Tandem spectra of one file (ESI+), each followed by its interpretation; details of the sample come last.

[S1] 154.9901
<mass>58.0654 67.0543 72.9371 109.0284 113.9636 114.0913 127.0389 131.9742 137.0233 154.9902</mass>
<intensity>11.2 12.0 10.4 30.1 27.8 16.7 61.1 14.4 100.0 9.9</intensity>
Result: Reads as iron adduct ion (FeC4H7N2O+). This scan alone may not settle the call. (p = 0.91). Retention time: 355 s.

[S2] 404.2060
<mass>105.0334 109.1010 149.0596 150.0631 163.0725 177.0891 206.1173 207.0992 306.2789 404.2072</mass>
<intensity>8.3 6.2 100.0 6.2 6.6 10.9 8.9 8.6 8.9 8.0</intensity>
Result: Likely formula C22H26O6 ([M+NH4]+, ion C22H30NO6+). (p = 0.85). Retention time: 361 s.
Fragment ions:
- m/z 404.2072 precursor
- m/z 206.1173 C12H16NO2+
- m/z 149.0596 C9H9O2+
- m/z 109.1010 C8H13+
- m/z 105.0334 C7H5O+

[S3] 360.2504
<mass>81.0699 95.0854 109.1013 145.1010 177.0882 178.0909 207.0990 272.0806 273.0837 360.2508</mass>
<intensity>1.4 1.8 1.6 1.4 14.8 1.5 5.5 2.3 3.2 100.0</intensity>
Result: Tentative composition C20H35NNaO3+. (p = 0.50). Retention time: 352 s.
Fragment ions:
- m/z 360.2508 precursor
- m/z 207.0990 C10H16NaO3+
- m/z 177.0882 C9H14NaO2+
- m/z 145.1010 C11H13+
- m/z 109.1013 C8H13+
- m/z 95.0854 C7H11+
- m/z 81.0699 C6H9+

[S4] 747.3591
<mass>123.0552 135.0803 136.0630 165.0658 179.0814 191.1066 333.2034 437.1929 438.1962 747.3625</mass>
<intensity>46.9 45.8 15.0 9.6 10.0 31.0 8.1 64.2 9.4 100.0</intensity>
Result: Fragments with one fitting formula: 135.0803 C9H11O+, 123.0552 C6H7N2O+. Candidate ion formulas, none certain: C41H55N4O5S2+ 0.17. Retention time: 353 s.

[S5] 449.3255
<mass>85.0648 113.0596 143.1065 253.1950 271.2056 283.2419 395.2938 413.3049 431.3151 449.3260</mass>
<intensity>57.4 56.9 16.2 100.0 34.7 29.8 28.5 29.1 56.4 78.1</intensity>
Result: Tentative composition C27H45O5+. (p = 0.59). Retention time: 364 s.
Fragment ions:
- m/z 449.3260 precursor
- m/z 431.3151 C27H43O4+
- m/z 413.3049 C27H41O3+
- m/z 395.2938 C27H39O2+
- m/z 283.2419 C21H31+
- m/z 271.2056 C19H27O+
- m/z 143.1065 C8H15O2+
- m/z 113.0596 C6H9O2+
- m/z 85.0648 C5H9O+

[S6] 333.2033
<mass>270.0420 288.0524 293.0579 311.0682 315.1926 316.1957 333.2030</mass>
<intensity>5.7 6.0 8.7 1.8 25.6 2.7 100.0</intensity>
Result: Likely formula C18H30O4 ([M+Na]+, ion C18H30NaO4+). (p = 0.89). Retention time: 353 s.
Fragment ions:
- m/z 333.2030 precursor
- m/z 315.1926 C18H28NaO3+

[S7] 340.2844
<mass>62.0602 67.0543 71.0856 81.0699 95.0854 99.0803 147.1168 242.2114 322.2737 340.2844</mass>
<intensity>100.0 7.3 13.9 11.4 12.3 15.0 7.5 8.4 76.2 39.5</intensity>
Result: Likely formula C20H37NO3 ([M+H]+, ion C20H38NO3+). (p = 0.93). Retention time: 366 s.
Fragment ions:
- m/z 340.2844 precursor
- m/z 322.2737 C20H36NO2+
- m/z 242.2114 C14H28NO2+
- m/z 147.1168 C11H15+
- m/z 99.0803 C6H11O+
- m/z 95.0854 C7H11+
- m/z 81.0699 C6H9+
- m/z 71.0856 C5H11+
- m/z 67.0543 C5H7+
- m/z 62.0602 C2H8NO+

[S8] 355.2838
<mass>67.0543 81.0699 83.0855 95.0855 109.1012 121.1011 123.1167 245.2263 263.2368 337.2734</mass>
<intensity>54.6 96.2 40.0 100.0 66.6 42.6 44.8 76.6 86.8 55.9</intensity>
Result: Likely formula C21H38O4 ([M+H]+, ion C21H39O4+). (p = 0.97). Retention time: 361 s.
Fragment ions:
- m/z 337.2734 C21H37O3+
- m/z 263.2368 C18H31O+
- m/z 245.2263 C18H29+
- m/z 123.1167 C9H15+
- m/z 121.1011 C9H13+
- m/z 109.1012 C8H13+
- m/z 95.0855 C7H11+
- m/z 83.0855 C6H11+
- m/z 81.0699 C6H9+
- m/z 67.0543 C5H7+

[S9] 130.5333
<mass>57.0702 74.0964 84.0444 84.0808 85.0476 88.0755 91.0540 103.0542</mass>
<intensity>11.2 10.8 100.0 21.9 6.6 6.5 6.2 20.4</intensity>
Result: No annotation. Retention time: 362 s.

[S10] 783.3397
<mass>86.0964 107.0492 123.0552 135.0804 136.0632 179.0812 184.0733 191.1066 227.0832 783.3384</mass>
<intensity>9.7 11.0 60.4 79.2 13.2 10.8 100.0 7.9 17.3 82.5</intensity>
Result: Fragments with one fitting formula: 135.0804 C9H11O+, 123.0552 C6H7N2O+, 107.0492 C7H7O+, 86.0964 C5H12N+. Retention time: 357 s.

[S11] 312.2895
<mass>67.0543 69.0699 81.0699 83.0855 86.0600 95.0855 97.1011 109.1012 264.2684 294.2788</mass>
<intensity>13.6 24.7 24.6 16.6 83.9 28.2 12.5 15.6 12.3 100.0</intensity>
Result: A weak lead: SPB 19:2;O2, C19H37NO2, [M+H]+. (p = 0.88). Retention time: 367 s.
Fragment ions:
- m/z 294.2788 C19H36NO+
- m/z 264.2684 C18H34N+
- m/z 109.1012 C8H13+
- m/z 97.1011 C7H13+
- m/z 95.0855 C7H11+
- m/z 86.0600 C4H8NO+
- m/z 83.0855 C6H11+
- m/z 81.0699 C6H9+
- m/z 69.0699 C5H9+
- m/z 67.0543 C5H7+

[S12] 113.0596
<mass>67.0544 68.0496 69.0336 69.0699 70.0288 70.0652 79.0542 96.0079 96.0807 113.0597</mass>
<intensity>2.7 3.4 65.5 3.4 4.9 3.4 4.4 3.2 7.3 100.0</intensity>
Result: Tentatively (Hydroxyethyl)methacrylate, C=C(C)C(=O)OCCO (C6H10O3, [M+H-H2O]+). (p = 0.67). Retention time: 369 s.
Fragment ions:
- m/z 113.0597 precursor
- m/z 69.0699 C5H9+
- m/z 69.0336 C4H5O+
- m/z 67.0544 C5H7+
Ranked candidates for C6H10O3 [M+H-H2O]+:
- (Hydroxyethyl)methacrylate, C=C(C)C(=O)OCCO (0.67)
- other (0.33)

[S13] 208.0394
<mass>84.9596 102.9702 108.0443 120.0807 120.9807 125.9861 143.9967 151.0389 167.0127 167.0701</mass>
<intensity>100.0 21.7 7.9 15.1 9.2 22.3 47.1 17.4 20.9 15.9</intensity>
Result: Reads as calcium adduct ion (CaC7H10N3O2+). (p = 0.63). Retention time: 362 s.

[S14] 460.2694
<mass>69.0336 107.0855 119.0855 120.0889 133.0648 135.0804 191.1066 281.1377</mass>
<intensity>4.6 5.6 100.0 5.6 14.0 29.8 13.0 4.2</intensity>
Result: Likely formula C26H34O6 ([M+NH4]+, ion C26H38NO6+). This scan alone may not settle the call. (p = 0.76). Retention time: 365 s.
Fragment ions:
- m/z 281.1377 C15H21O5+
- m/z 191.1066 C12H15O2+
- m/z 135.0804 C9H11O+
- m/z 133.0648 C9H9O+
- m/z 119.0855 C9H11+
- m/z 107.0855 C8H11+
- m/z 69.0336 C4H5O+

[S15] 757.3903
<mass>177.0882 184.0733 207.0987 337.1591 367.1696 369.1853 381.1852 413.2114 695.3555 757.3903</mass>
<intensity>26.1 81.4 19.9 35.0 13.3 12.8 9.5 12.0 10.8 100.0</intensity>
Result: Candidate ion formulas, none certain: C35H62N2NaO12S+ 0.15. Retention time: 352 s.

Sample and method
MS platform: Q Exactive
Study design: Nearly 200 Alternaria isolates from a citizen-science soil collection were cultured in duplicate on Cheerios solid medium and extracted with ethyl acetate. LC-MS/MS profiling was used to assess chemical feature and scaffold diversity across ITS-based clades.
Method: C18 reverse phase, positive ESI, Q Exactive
Run type: blank
Data set: Chemical and Genetic Fungal Diversity
Accession: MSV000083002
